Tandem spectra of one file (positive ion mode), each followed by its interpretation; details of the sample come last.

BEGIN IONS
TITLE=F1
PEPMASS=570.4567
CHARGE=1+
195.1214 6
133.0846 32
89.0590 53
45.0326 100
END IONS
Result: Best ion formula, uncertain: C29H64NO9+. Likely class: Organooxygen compounds. It comes off at 3.9 min.
Fragment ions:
- 45.0326: C2H5O+
- 89.0590: C4H9O2+
- 133.0846: C6H13O3+
- 195.1214: C8H19O5+
Possible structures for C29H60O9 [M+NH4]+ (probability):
- CCCCCCCCCCCCCOCCOCCOCCOCCOCCOCCOCCOCCO 0.15
- CC(C)CCCCCCCCCCOCCOCCOCCOCCOCCOCCOCCOCCO 0.03
- none of these 0.82

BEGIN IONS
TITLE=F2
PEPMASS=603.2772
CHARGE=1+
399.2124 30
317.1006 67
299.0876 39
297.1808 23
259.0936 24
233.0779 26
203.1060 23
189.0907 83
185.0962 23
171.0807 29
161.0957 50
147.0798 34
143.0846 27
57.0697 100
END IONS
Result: Likely formula C30H44O11 ([M+Na]+, ion C30H44NaO11+). It comes off at 3.4 min.
Fragment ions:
- 57.0697: C4H9+
- 143.0846: C11H11+
- 147.0798: C10H11O+
- 161.0957: C11H13O+
- 171.0807: C12H11O+
- 185.0962: C13H13O+
- 189.0907: C12H13O2+
- 203.1060: C13H15O2+
- 233.0779: C11H14NaO4+
- 259.0936: C13H16NaO4+
- 297.1808: C18H26NaO2+
- 299.0876: C15H16NaO5+
- 399.2124: C22H32NaO5+
Possible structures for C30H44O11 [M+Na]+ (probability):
- CC=C(C)C(=O)OC1C(C)=C2C(C1OC(=O)CCCCCCC)C(C)(OC(C)=O)CC(O)C1(O)C2OC(=O)C1(C)O 0.44
- CC=C(C)C(=O)OC1C(C)=C2C(C1OC(=O)CCCCCCC)C(C)(OC(C)=O)CC1OC(=O)C(C)(O)C1(O)C2O 0.07
- none of these 0.49

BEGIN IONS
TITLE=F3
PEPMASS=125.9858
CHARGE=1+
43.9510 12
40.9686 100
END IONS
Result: Reads as inorganic or metal-containing ion. A better scan would help confirm this. It comes off at 3.8 min.

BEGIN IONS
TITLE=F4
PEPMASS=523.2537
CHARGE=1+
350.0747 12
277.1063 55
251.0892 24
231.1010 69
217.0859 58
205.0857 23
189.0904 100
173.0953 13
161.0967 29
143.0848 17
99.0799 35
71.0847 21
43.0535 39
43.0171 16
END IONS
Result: Best ion formula, uncertain: C27H39O10+. It comes off at 3.6 min.
Fragment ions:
- 43.0171: C2H3O+
- 43.0535: C3H7+
- 71.0847: C5H11+
- 99.0799: C6H11O+
- 143.0848: C11H11+
- 161.0967: C11H13O+
- 173.0953: C12H13O+
- 189.0904: C12H13O2+
- 205.0857: C12H13O3+
- 217.0859: C13H13O3+
- 231.1010: C14H15O3+
- 251.0892: C13H15O5+
- 277.1063: C15H17O5+

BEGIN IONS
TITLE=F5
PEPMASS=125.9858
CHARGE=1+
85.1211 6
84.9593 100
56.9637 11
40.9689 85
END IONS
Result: Reads as inorganic or metal-containing ion. It comes off at 3.2 min.

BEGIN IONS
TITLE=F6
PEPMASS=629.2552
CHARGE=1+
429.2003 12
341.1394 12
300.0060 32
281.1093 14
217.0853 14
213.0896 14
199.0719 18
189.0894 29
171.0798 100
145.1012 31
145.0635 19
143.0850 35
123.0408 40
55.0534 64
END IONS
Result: Best ion formula, uncertain: C31H42NaO12+. It comes off at 3.1 min.
Fragment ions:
- 55.0534: C4H7+
- 123.0408: C5H8NaO2+
- 143.0850: C11H11+
- 145.0635: C10H9O+
- 145.1012: C11H13+
- 171.0798: C12H11O+
- 199.0719: C11H12NaO2+
- 217.0853: C13H13O3+
- 341.1394: C20H21O5+
- 429.2003: C26H30NaO4+
Possible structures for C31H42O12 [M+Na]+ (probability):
- Clerodendrin A, CCC(C)(OC(C)=O)C(=O)OC1C(O)CC2C(C)(C3CC4C=COC4O3)C(C)=CC(OC(C)=O)C2(COC(C)=O)C12CO2 0.38
- none of these 0.62

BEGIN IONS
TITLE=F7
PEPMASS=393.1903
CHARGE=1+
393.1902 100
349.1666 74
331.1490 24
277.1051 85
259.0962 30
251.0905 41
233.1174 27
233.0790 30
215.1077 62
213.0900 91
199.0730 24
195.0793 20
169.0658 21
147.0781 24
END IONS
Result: Likely formula C21H28O7 ([M+H]+, ion C21H29O7+). It comes off at 2.8 min.
Fragment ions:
- 195.0793: C14H11O+ (C7H18O6 lost)
- 213.0900: C14H13O2+ (C7H16O5 lost)
- 215.1077: C14H15O2+ (C7H14O5 lost)
- 233.0790: C13H13O4+ (C8H16O3 lost)
- 233.1174: C14H17O3+ (C7H12O4 lost)
- 251.0905: C13H15O5+ (C8H14O2 lost)
- 259.0962: C15H15O4+ (C6H14O3 lost)
- 277.1051: C15H17O5+ (C6H12O2 lost)
- 393.1902: precursor

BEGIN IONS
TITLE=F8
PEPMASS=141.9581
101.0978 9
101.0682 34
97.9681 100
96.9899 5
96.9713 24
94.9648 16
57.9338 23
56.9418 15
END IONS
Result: Reads as inorganic or metal-containing ion. A better scan would help confirm this. It comes off at 3.0 min.

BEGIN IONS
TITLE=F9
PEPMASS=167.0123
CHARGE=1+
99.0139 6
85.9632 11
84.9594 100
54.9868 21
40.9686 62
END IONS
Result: Reads as inorganic or metal-containing ion. It comes off at 3.7 min.

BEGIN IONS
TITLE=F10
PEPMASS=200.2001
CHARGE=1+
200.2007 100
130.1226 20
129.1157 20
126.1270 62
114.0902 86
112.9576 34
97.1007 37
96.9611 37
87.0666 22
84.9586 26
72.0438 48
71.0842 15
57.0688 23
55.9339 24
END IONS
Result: Likely formula C12H25NO ([M+H]+, ion C12H26NO+). It comes off at 2.4 min.
Fragment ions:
- 57.0688: C4H9+ (C8H17NO lost)
- 71.0842: C5H11+ (C7H15NO lost)
- 72.0438: C3H6NO+ (C9H20 lost)
- 97.1007: C7H13+ (C5H13NO lost)
- 114.0902: C6H12NO+ (C6H14 lost)
- 126.1270: C8H16N+ (C4H10O lost)
- 130.1226: C7H16NO+ (C5H10 lost)
- 200.2007: precursor

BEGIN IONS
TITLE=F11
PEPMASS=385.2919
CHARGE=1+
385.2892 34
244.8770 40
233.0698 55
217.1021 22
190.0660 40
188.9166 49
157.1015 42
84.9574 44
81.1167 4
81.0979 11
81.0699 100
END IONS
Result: Ion formula C20H42NaO5+; adduct and structure open. This ion alone may not settle the call. Much of the strong signal is not assigned to this ion. It comes off at 3.6 min.

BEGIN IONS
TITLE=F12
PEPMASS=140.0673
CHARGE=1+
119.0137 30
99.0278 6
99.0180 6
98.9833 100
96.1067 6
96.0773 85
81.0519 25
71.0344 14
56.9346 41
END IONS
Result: Best ion formula, uncertain: C5H11NNaO2+. A better scan would help confirm this. Much of the strong signal is not assigned to this ion. It comes off at 3.3 min.

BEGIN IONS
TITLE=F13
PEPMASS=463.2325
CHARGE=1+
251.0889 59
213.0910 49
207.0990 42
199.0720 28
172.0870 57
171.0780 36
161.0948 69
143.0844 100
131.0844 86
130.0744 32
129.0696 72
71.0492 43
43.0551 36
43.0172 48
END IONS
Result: Best ion formula, uncertain: C25H35O8+. It comes off at 3.6 min.
Fragment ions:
- 43.0172: C2H3O+
- 43.0551: C3H7+
- 71.0492: C4H7O+
- 129.0696: C10H9+
- 131.0844: C10H11+
- 143.0844: C11H11+
- 161.0948: C11H13O+
- 172.0870: C12H12O+•
- 213.0910: C14H13O2+
- 251.0889: C13H15O5+

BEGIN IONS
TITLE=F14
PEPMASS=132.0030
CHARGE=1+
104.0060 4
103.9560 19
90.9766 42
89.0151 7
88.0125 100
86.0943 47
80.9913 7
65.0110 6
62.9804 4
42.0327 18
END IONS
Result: Reads as salt cluster ion (C3H4NO2Na2+). A better scan would help confirm this. It comes off at 2.4 min.

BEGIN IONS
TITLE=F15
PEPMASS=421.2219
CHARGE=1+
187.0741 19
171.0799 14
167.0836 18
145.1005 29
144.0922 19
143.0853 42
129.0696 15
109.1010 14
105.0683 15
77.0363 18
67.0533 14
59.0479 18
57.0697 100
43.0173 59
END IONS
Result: Best ion formula, uncertain: C23H33O7+. A better scan would help confirm this. It comes off at 3.4 min.
Fragment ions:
- 43.0173: C2H3O+
- 57.0697: C4H9+
- 59.0479: C3H7O+
- 67.0533: C5H7+
- 109.1010: C8H13+
- 129.0696: C10H9+
- 143.0853: C11H11+
- 144.0922: C11H12+•
- 145.1005: C11H13+
- 171.0799: C12H11O+
- 187.0741: C12H11O2+

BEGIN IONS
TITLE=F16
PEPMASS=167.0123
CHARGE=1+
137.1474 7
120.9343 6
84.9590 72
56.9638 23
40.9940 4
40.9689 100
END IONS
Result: Reads as inorganic or metal-containing ion. It comes off at 3.0 min.

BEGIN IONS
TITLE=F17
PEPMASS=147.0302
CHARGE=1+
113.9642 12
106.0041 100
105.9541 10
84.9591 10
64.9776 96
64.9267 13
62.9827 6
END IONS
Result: Reads as inorganic or metal-containing ion. It comes off at 3.1 min.

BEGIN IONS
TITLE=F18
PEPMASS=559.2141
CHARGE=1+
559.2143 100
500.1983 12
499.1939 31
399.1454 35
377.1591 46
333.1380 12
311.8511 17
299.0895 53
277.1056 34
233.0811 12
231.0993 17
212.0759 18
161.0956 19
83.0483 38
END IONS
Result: Best ion formula, uncertain: C27H36NaO11+. It comes off at 2.4 min.
Fragment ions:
- 83.0483: C5H7O+
- 161.0956: C11H13O+
- 233.0811: C13H13O4+
- 333.1380: C11H25O11+
- 377.1591: C20H25O7+ (C7H11NaO4 lost)
- 399.1454: C22H23O7+ (C5H13NaO4 lost)
- 559.2143: precursor
Possible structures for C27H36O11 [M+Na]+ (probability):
- CC(=O)OC(C)(C)CC(=O)OC1C2OC(=O)C3(C)C1CC14C2=COC(OC(=O)CC(C)(C)O)C1CC(O)C34 0.09
- CC(=O)OC(C)(C)CC(=O)OC1C2OC(=O)C3(C)C1CC14C2=COC(OC(=O)C(C)C(C)O)C1CC(O)C34 0.08
- Quassimarin, CCC(C)(OC(C)=O)C(=O)OC1C(=O)OC2CC3C(C)=CC(=O)C(O)C3(C)C3C(O)C(O)C4(C)OCC23C14 0.07
- CC(=O)OC(C)(C)CC(=O)OC1OC=C2C3OC(=O)C4(C)C(CC25C1CC(O)C45)C3OC(=O)C(C)C(C)O 0.05
- none of these 0.71

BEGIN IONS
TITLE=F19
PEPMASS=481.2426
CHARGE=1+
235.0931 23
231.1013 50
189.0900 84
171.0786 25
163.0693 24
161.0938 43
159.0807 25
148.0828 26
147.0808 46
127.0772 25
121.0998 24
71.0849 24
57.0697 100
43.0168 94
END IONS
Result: Best ion formula, uncertain: C25H37O9+. It comes off at 3.4 min.
Fragment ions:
- 43.0168: C2H3O+
- 57.0697: C4H9+
- 71.0849: C5H11+
- 121.0998: C9H13+
- 147.0808: C10H11O+
- 159.0807: C11H11O+
- 189.0900: C12H13O2+
- 231.1013: C14H15O3+

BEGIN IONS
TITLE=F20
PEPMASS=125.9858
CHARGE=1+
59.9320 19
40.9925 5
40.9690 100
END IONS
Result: Reads as inorganic or metal-containing ion. A better scan would help confirm this. It comes off at 2.6 min.

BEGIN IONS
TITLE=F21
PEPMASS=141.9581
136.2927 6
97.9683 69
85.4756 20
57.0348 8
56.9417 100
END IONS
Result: Reads as inorganic or metal-containing ion. A better scan would help confirm this. It comes off at 2.7 min.

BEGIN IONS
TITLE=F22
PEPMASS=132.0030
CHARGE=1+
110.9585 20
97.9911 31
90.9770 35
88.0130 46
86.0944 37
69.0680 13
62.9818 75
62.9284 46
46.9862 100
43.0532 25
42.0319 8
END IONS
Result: Reads as inorganic or metal-containing ion. It comes off at 2.9 min.

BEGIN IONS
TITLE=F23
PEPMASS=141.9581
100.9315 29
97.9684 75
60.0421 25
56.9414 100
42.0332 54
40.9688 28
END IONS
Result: Reads as inorganic or metal-containing ion. It comes off at 2.5 min.

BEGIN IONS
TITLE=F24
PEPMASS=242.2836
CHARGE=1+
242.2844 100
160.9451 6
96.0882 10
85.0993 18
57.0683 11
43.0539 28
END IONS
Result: Ion formula C16H36N+; adduct and structure open. A better scan would help confirm this. It comes off at 3.3 min.

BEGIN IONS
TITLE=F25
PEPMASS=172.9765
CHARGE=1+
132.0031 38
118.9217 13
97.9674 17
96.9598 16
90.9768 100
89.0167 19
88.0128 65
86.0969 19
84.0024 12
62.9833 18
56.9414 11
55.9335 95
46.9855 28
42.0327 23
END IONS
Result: Reads as inorganic or metal-containing ion. It comes off at 3.3 min.

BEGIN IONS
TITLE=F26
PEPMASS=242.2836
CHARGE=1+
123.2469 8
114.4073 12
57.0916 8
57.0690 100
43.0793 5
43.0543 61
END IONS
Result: Ion formula C16H36N+; adduct and structure open. Likely class: Organonitrogen compounds. It comes off at 2.4 min.
Fragment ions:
- 43.0543: C3H7+ (C13H29N lost)
- 57.0690: C4H9+ (C12H27N lost)

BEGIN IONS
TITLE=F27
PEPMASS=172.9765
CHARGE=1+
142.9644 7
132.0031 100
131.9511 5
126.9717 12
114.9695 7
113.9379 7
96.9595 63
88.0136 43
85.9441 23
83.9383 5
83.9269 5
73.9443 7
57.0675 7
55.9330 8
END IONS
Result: Reads as inorganic or metal-containing ion. It comes off at 2.6 min.

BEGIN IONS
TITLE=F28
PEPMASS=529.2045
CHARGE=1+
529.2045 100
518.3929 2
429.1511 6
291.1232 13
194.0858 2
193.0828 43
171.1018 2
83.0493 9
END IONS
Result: Likely Neohelmanthicin A, CC=C(C)C(=O)OC(c1cc(OC)c2c(c1)OCO2)C(C)OC(=O)C(C)(O)C(C)OC(=O)C(C)=CC (C26H34O10, [M+Na]+). Likely class: Benzodioxoles. It comes off at 3.4 min.
Fragment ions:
- 83.0493: C5H7O+ (piece *C(=O)C(C)=CC)
- 171.1018: C9H15O3+ (piece *C(C)(O)C(C)OC(=O)C(C)=CC)
- 193.0828: C9H14NaO3+
- 291.1232: C16H19O5+ (piece *C(C)C(OC(=O)C(C)=CC)c1cc(OC)c2c(c1)OCO2)
- 529.2045: precursor
Possible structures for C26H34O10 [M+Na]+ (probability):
- Neohelmanthicin A, CC=C(C)C(=O)OC(c1cc(OC)c2c(c1)OCO2)C(C)OC(=O)C(C)(O)C(C)OC(=O)C(C)=CC 0.71
- CC=C(C)C(=O)OC(c1cc(OC)c2c(c1)OCO2)C(C)OC(=O)C(C)(OC(=O)C(C)=CC)C(C)O 0.03
- none of these 0.26

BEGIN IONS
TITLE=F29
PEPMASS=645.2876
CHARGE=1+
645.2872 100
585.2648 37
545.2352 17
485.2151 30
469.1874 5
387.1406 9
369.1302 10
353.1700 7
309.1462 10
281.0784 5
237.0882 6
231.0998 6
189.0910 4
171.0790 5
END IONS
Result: Tentatively thapsigargicin, CC=C(C)C(=O)OC1C(C)=C2C(C1OC(=O)CCCCC)C(C)(OC(C)=O)CC(OC(=O)CCC)C1(O)C2OC(=O)C1(C)O or a related isomer (C32H46O12, [M+Na]+). Likely class: Carboxylic acids and derivatives. It comes off at 3.6 min.
Fragment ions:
- 171.0790: C12H11O+
- 189.0910: C12H13O2+
- 237.0882: C14H14NaO2+
- 353.1700: C20H26NaO4+
- 585.2648: C30H42NaO10+ (C2H4O2 lost)
- 645.2872: precursor
Possible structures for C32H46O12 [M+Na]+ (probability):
- thapsigargicin, CC=C(C)C(=O)OC1C(C)=C2C(C1OC(=O)CCCCC)C(C)(OC(C)=O)CC(OC(=O)CCC)C1(O)C2OC(=O)C1(C)O 0.43
- CC=C(C)C(=O)OC1C(C)=C2C(C1OC(=O)CCCCCCC)C(C)(OC(C)=O)CC(OC(C)=O)C1(O)C2OC(=O)C1(C)O 0.08
- CC=C(C)C(=O)OC1C(C)=C2C(C1OC(=O)CCCC)C(C)(OC(C)=O)CC(OC(=O)C(C)CC)C1(O)C2OC(=O)C1(C)O 0.05
- none of these 0.44

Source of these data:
Organism: Thapsia garganica
Preparation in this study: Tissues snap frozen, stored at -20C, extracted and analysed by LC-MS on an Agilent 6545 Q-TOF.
Data set: Thapsia Chemical Defense
MassIVE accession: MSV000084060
